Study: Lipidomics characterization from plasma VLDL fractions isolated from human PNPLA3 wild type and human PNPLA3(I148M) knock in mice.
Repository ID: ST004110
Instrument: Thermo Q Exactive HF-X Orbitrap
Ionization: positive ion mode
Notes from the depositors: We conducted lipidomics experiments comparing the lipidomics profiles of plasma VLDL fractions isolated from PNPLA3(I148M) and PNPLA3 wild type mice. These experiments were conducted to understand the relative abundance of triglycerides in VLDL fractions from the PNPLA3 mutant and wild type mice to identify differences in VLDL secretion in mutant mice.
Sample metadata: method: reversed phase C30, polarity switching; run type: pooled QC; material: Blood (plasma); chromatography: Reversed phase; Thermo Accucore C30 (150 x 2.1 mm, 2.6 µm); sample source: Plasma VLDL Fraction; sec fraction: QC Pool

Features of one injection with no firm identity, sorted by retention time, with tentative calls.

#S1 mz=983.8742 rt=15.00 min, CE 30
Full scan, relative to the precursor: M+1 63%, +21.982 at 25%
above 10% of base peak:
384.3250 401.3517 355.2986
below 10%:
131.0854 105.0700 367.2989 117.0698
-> Small ions: 131.0854 C10H11+, 105.0700 C8H9+.

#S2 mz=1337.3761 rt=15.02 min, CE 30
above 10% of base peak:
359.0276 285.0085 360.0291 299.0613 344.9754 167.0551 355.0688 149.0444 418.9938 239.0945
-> Likely siloxane background ion.

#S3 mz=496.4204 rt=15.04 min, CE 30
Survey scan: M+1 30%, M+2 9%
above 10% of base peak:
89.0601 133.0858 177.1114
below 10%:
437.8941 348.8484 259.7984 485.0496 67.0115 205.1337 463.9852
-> Ion formula probably C26H58NO7+. The call may need more than this one scan.
Candidates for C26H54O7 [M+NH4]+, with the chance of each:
0.20 3,6,9,12,15,18-Hexaoxadotriacontan-1-ol, CCCCCCCCCCCCCCOCCOCCOCCOCCOCCOCCO
0.03 CCCCCCCCCCCCC(C)OCCOCCOCCOCCOCCOCCO (in silico)
0.77 other

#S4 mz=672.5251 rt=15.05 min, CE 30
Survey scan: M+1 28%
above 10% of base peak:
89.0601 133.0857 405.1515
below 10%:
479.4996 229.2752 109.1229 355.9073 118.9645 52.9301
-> Ion formula probably C34H74NO11+.
Candidates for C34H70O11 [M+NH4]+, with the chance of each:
0.22 CCCCCCCCCCCCCCOCCOCCOCCOCCOCCOCCOCCOCCOCCOCCO
0.05 CCCCCCCOCCOCCOCCOCCOCCOCCOCCOCCOCCOCCOCCCCCCC
0.04 CCCCCCCCOCCOCCOCCOCCOCCOCCOCCOCCOCCOCCOCCCCCC
0.69 other
Annotated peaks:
133.0857 = C6H13O3+
89.0601 = C4H9O2+

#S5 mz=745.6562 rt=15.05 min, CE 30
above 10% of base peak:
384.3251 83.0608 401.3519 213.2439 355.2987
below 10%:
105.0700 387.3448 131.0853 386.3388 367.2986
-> Small ions: 131.0853 C10H11+, 105.0700 C8H9+, 83.0608 C4H7N2+.

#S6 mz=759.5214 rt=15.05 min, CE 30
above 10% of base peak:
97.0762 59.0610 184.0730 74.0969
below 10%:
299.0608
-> Small ions: 97.0762 C5H9N2+, 74.0969 C4H12N+. The spectrum may be mixed.

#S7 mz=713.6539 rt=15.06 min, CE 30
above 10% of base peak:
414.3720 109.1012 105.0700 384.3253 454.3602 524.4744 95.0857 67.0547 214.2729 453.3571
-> Small ions: 109.1012 C8H13+, 105.0700 C8H9+, 95.0857 C7H11+, 67.0547 C5H7+. The spectrum may be mixed.

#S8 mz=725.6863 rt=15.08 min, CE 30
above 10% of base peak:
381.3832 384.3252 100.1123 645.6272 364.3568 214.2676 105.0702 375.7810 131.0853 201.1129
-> Small ions: 131.0853 C10H11+, 105.0702 C8H9+, 100.1123 C6H14N+. The spectrum may be mixed.

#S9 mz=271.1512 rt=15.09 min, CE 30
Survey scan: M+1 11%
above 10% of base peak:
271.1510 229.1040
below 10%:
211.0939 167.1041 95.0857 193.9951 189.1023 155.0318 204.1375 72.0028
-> Losses from the precursor: C3H6 to 229.1040. Small ions: 95.0857 C7H11+.

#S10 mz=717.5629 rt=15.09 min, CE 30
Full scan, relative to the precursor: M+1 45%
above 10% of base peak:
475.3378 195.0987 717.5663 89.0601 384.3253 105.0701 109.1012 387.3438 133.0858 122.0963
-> Ion formula C42H78NaO7+; adduct and structure open. Class: Glycerolipids. Another ion of the same compound would help confirm this.
Annotated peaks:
717.5663 = precursor
195.0987 = C9H16NaO3+
109.1012 = C8H13+
105.0701 = C8H9+

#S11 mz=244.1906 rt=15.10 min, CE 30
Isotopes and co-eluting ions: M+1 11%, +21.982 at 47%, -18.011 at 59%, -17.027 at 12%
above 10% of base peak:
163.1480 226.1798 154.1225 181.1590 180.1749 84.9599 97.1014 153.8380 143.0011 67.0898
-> Likely N-Undecanoylglycine, CCCCCCCCCCC(=O)NCC(=O)O or a close isomer (C13H25NO3, [M+H]+).
Candidates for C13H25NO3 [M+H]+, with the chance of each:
0.83 N-Undecanoylglycine, CCCCCCCCCCC(=O)NCC(=O)O
0.17 other
Annotated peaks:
226.1798 = C13H24NO2+ (loss of H2O)
181.1590 = C12H21O+ (loss of CH5NO2)
180.1749 = C12H22N+ (loss of CH2O2 + H2O)
163.1480 = C12H19+ (loss of CH7NO3)
154.1225 = C9H16NO+ (loss of C4H10O2)
97.1014 = C7H13+

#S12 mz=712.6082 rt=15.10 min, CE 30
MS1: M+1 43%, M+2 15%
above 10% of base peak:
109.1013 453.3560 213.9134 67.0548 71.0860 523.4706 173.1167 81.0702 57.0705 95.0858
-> Ion formula probably C42H82NO7+.
Annotated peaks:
173.1167 = C9H17O3+
109.1013 = C8H13+
95.0858 = C7H11+
81.0702 = C6H9+
71.0860 = C5H11+
67.0548 = C5H7+
57.0705 = C4H9+

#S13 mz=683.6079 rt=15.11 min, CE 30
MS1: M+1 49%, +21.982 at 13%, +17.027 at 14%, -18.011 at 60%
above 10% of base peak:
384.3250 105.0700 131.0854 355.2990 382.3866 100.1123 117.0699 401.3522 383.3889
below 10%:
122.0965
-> Small ions: 131.0854 C10H11+, 122.0965 C8H12N+, 117.0699 C9H9+, 105.0700 C8H9+, 100.1123 C6H14N+.

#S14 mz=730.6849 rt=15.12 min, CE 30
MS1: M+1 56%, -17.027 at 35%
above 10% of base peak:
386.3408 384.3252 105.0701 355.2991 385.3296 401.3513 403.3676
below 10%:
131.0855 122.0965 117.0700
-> Small ions: 131.0855 C10H11+, 122.0965 C8H12N+, 117.0700 C9H9+, 105.0701 C8H9+.

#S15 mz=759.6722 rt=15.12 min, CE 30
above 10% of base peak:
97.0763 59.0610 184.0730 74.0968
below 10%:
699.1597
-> Small ions: 97.0763 C5H9N2+, 74.0968 C4H12N+. The spectrum may be mixed.

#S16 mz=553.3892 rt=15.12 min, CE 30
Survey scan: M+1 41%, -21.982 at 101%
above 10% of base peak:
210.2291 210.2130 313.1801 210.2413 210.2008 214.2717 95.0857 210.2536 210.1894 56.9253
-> Small ions: 95.0857 C7H11+.

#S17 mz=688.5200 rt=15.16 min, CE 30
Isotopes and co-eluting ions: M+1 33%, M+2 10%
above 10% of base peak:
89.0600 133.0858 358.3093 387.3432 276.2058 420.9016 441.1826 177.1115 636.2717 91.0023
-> Tentatively CCCCCCCCCCCCOCCOCCOCCOCCOCCOCCOCCOCCOCCOCCOCCO or a related isomer (C34H70O12, [M+NH4]+).
Candidates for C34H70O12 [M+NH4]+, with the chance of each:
0.37 CCCCCCCCCCCCOCCOCCOCCOCCOCCOCCOCCOCCOCCOCCOCCO
0.63 other
Annotated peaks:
177.1115 = C8H17O4+
133.0858 = C6H13O3+
91.0023 = C2H3O4+
89.0600 = C4H9O2+

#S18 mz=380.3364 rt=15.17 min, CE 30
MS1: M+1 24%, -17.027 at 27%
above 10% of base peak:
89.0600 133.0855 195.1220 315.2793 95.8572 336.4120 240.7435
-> Likely 3,6,9,12-Tetraoxatetracosan-1-ol, CCCCCCCCCCCCOCCOCCOCCOCCO or a close isomer (C20H42O5, [M+NH4]+). Class: Organooxygen compounds.
Candidates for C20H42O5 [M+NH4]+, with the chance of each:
0.33 3,6,9,12-Tetraoxatetracosan-1-ol, CCCCCCCCCCCCOCCOCCOCCOCCO
0.09 2-[2-[2-(2-dodecan-2-yloxyethoxy)ethoxy]ethoxy]ethanol, CCCCCCCCCCC(C)OCCOCCOCCOCCO
0.06 2-[2-[2-(2-dodecan-3-yloxyethoxy)ethoxy]ethoxy]ethanol, CCCCCCCCCC(CC)OCCOCCOCCOCCO
0.52 other
Annotated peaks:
195.1220 = C8H19O5+

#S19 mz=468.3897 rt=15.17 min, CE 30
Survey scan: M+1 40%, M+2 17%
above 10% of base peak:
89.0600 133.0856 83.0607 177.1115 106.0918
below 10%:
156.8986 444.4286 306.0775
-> Likely formula C24H50O7 ([M+NH4]+, ion C24H54NO7+). Class: Organooxygen compounds.
Candidates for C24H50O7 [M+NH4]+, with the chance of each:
0.31 Hexaethylene glycol monododecyl ether, CCCCCCCCCCCCOCCOCCOCCOCCOCCOCCO
0.69 other

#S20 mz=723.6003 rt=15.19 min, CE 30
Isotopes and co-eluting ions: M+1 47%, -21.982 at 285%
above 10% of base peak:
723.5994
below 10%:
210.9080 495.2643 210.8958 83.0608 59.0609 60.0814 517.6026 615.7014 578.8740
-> Small ions: 83.0608 C4H7N2+, 59.0609 C2H7N2+.

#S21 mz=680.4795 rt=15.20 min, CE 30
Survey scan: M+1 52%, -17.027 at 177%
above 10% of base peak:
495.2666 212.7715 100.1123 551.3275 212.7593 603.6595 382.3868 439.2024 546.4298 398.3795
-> Ion formula probably C42H67NO4P+. Another ion of the same compound would help confirm this.

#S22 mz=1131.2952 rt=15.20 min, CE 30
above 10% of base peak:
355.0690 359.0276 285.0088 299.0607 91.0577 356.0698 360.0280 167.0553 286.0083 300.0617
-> Likely siloxane background ion.

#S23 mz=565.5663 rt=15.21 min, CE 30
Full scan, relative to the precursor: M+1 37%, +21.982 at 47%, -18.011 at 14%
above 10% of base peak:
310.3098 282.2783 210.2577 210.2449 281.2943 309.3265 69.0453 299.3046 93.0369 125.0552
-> Ion formula probably C36H73N2O2+.

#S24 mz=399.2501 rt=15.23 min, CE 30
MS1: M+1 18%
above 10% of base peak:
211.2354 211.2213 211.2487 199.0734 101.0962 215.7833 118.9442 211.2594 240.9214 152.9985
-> Ion formula probably C18H40O7P+. Some main peaks are unassigned, so the spectrum may be mixed.

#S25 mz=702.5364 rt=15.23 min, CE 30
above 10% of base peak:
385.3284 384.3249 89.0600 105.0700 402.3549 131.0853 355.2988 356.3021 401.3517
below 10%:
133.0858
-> Small ions: 133.0858 C6H13O3+, 131.0853 C10H11+, 105.0700 C8H9+, 89.0600 C4H9O2+. The spectrum may be mixed.

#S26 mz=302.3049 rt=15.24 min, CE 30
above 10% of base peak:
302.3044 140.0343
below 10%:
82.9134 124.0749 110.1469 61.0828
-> Ion formula probably C18H40NO2+. The spectrum may be mixed.

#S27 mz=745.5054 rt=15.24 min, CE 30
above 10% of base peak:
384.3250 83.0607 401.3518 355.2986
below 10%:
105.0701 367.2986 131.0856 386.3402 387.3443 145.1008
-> Small ions: 105.0701 C8H9+, 83.0607 C4H7N2+. The spectrum may be mixed.

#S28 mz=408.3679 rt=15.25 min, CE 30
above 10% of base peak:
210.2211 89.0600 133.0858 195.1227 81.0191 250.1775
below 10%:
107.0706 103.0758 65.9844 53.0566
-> Ion formula probably C22H50NO5+. The spectrum may be mixed.
Annotated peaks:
210.2211 = C14H28N+
195.1227 = C8H19O5+
107.0706 = C4H11O3+
103.0758 = C5H11O2+
81.0191 = CH5O4+

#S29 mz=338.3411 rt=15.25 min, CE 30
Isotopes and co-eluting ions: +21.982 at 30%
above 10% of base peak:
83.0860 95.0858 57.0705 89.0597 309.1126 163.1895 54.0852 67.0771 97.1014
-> Ion formula probably C22H44NO+.

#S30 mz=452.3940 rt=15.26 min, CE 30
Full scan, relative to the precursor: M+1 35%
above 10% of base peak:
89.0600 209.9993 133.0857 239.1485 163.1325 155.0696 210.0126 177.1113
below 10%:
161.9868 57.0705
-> Likely CCCCCCCCCCCCCCOCCOCCOCCOCCOCCO or a close isomer (C24H50O6, [M+NH4]+). Class: Organooxygen compounds. A better scan would help confirm this.
Candidates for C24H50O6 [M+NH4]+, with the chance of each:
0.70 CCCCCCCCCCCCCCOCCOCCOCCOCCOCCO
0.30 other
Annotated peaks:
239.1485 = C10H23O6+
163.1325 = C8H19O3+
155.0696 = C8H11O3+
57.0705 = C4H9+
